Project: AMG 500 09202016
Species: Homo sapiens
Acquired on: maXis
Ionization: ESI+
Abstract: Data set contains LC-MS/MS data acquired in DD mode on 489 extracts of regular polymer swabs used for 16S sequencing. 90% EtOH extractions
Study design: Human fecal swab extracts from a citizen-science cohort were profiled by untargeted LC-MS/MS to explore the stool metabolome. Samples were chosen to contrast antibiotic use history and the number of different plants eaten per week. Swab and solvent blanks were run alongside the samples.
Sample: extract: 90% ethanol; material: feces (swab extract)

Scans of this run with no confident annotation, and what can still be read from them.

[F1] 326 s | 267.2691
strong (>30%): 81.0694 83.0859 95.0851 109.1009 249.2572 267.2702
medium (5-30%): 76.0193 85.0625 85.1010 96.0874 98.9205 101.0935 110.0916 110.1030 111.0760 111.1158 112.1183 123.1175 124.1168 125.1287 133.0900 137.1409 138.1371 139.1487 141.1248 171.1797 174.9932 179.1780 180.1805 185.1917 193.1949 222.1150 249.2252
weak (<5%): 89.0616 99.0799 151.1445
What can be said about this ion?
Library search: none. Ranked ion formulas (unconfirmed): C18H35O+, score 0.89. If C18H35O+: fragment formulas: 249.2572 C18H33+, 193.1949 C14H25+, 139.1487 C10H19+, 123.1175 C9H15+, 111.1158 C8H15+, 109.1009 C8H13+, 99.0799 C6H11O+, 95.0851 C7H11+, 85.1010 C6H13+, 83.0859 C6H11+, 81.0694 C6H9+. Mass differences fit H2O to 249.2572.

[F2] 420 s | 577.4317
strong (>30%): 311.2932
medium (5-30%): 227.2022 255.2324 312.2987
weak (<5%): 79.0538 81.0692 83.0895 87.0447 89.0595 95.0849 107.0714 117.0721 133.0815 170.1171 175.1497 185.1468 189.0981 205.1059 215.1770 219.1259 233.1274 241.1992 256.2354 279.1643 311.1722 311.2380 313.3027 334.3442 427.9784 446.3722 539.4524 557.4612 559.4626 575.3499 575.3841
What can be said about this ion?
Tentative composition C31H61O9+.

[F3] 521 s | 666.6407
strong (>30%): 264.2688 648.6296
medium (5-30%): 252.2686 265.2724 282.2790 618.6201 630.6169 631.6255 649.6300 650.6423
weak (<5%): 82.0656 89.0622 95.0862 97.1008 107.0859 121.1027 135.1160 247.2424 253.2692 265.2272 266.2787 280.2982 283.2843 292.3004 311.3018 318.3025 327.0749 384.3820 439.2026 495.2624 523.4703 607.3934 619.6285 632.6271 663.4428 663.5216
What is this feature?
C42H84NO4+; most likely C42H83NO4 as [M+H]+. No structure assigned. Likely class: Organooxygen compounds. Estimated probability 0.99.
Peaks:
  648.6296: C42H82NO3+ (H2O lost)
  630.6169: C42H80NO2+ (2 H2O lost)
  282.2790: C18H36NO+
  264.2688: C18H34N+
  252.2686: C17H34N+

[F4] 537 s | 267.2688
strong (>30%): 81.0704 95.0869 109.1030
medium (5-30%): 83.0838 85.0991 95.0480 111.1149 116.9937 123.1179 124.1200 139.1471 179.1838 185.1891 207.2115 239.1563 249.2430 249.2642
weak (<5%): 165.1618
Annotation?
Tentative composition C18H35O+.

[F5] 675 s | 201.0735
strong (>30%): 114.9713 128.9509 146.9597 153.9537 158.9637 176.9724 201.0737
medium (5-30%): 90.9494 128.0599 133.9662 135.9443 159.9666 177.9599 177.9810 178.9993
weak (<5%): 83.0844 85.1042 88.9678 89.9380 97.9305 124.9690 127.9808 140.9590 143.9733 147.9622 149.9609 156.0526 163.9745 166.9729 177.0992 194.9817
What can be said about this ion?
Likely inorganic or metal-containing ion. Estimated probability 0.80.

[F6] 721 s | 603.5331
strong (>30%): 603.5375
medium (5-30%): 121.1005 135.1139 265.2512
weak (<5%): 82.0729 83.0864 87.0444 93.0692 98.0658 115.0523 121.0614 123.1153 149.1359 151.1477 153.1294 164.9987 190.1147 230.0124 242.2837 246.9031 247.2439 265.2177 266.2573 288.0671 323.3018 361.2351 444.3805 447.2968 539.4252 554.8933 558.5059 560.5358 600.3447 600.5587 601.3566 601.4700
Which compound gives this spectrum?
Tentative composition C39H71O4+. A better scan would help confirm this.

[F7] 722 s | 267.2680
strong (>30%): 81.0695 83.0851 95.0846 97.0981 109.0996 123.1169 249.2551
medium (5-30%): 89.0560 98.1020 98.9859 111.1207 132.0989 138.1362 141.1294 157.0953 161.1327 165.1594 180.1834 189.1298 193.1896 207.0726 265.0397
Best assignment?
Tentative composition C18H35O+. Possibly formed in the source. Some main peaks are unassigned, so the spectrum may be mixed.
